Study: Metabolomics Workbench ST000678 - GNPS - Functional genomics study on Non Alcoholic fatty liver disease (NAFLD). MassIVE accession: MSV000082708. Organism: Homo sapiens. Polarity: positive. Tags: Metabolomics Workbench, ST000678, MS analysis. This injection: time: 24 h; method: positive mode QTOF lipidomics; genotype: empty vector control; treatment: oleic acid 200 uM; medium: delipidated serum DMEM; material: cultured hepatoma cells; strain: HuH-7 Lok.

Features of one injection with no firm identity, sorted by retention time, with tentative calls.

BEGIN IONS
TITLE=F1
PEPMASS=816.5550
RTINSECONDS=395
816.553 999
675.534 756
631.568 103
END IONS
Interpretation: Tentatively the lipid PE 42:8 (C47H78NO8P, [M+H]+).
Peak assignments: 816.553 C47H79NO8P+ precursor | 675.534 C45H71O4+

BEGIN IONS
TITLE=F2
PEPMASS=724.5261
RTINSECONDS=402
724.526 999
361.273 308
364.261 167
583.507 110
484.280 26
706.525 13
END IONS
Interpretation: Tentatively the lipid PE O-36:5 (C41H74NO7P, [M+H]+).
Peak assignments: 724.526 C41H75NO7P+ precursor | 583.507 C39H67O3+ | 484.280 C25H43NO6P+ | 364.261 C18H39NO4P+ | 361.273 C23H37O3+

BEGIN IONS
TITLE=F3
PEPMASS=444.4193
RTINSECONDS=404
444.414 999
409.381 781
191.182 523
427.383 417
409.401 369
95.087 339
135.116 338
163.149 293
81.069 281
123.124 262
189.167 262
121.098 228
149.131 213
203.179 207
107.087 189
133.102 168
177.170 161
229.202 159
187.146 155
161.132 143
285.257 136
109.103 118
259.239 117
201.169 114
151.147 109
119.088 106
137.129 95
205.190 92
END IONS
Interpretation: Mass differences fit H2O + NH3 to 409.381. Low-mass fragments fit 161.132 C12H17+, 81.069 C6H9+.

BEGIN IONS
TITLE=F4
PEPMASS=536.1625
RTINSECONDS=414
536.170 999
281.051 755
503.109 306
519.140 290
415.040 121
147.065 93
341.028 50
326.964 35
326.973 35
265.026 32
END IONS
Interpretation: Reads as siloxane background ion.

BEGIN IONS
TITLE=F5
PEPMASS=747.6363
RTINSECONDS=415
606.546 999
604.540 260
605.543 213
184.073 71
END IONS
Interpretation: Formula candidates: C42H88N2O6P+ (100% of fragment height).

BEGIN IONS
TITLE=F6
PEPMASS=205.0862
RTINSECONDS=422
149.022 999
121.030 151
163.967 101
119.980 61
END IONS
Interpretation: Tentatively Monobutyl phthalate, CCCCOC(=O)c1ccccc1C(=O)O or a related isomer (C12H14O4, [M+H-H2O]+). Class: Benzene and substituted derivatives.
Peak assignments: 149.022 C8H5O3+
Ranked candidates for C12H14O4 [M+H-H2O]+: Monobutyl phthalate, CCCCOC(=O)c1ccccc1C(=O)O (20%) | none of these (80%)

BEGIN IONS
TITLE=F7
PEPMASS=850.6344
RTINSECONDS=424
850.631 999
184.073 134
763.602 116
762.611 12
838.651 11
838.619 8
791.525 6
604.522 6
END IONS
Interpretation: Tentative composition C49H89NO8P+.
Peak assignments: 850.631 C49H89NO8P+ precursor | 184.073 C5H15NO4P+

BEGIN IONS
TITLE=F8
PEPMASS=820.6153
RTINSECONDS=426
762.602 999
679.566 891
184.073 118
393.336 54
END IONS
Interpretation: Tentative composition C48H87NO7P+.
Peak assignments: 393.336 C25H45O3+ | 184.073 C5H15NO4P+

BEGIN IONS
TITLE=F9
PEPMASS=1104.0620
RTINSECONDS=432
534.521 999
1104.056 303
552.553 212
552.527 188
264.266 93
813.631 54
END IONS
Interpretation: Ion formula C70H139N2O6+; adduct and structure open. This ion alone may not settle the call. Some main peaks are unassigned, so the spectrum may be mixed.

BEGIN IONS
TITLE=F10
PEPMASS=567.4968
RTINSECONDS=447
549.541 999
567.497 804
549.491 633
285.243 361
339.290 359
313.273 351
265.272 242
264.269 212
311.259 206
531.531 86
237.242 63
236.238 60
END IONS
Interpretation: Ion formula C35H67O5+; adduct and structure open.

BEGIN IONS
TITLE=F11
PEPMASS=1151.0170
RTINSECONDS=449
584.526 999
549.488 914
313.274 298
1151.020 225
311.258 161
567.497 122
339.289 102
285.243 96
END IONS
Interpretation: Ion formula C70H136NO10+; adduct and structure open. This ion alone may not settle the call. Some main peaks are unassigned, so the spectrum may be mixed.

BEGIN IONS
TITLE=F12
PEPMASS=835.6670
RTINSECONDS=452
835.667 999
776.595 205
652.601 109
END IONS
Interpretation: Likely formula C47H93N2O6P ([M+Na]+, ion C47H93N2NaO6P+).
Peak assignments: 835.667 C47H93N2NaO6P+ precursor | 776.595 C44H84NNaO6P+

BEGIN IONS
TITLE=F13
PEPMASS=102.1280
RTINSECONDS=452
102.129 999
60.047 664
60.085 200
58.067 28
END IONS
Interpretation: Tentative composition C6H16N+.

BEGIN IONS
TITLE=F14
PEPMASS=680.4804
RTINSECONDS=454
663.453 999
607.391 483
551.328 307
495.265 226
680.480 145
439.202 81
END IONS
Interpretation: [M+NH4]+ of C42H63O4P; best candidate, uncertain: Tris(2,4-di-tert-butylphenyl)phosphate, CC(C)(C)c1ccc(OP(=O)(Oc2ccc(C(C)(C)C)cc2C(C)(C)C)Oc2ccc(C(C)(C)C)cc2C(C)(C)C)c(C(C)(C)C)c1.
Peak assignments: 680.480 C42H67NO4P+ precursor | 663.453 C42H64O4P+ | 607.391 C38H56O4P+ | 551.328 C34H48O4P+ | 495.265 C30H40O4P+ | 439.202 C26H32O4P+
Ranked candidates for C42H63O4P [M+NH4]+: Tris(2,4-di-tert-butylphenyl)phosphate, CC(C)(C)c1ccc(OP(=O)(Oc2ccc(C(C)(C)C)cc2C(C)(C)C)Oc2ccc(C(C)(C)C)cc2C(C)(C)C)c(C(C)(C)C)c1 (59%) | tris(3,5-ditert-butylphenyl) phosphate, CC(C)(C)c1cc(OP(=O)(Oc2cc(C(C)(C)C)cc(C(C)(C)C)c2)Oc2cc(C(C)(C)C)cc(C(C)(C)C)c2)cc(C(C)(C)C)c1 (4%) | none of these (37%)

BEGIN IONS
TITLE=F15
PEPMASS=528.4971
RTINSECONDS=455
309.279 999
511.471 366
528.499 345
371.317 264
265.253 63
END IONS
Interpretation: Likely formula C32H62O4 ([M+NH4]+, ion C32H66NO4+). Some main peaks are unassigned, so the spectrum may be mixed.
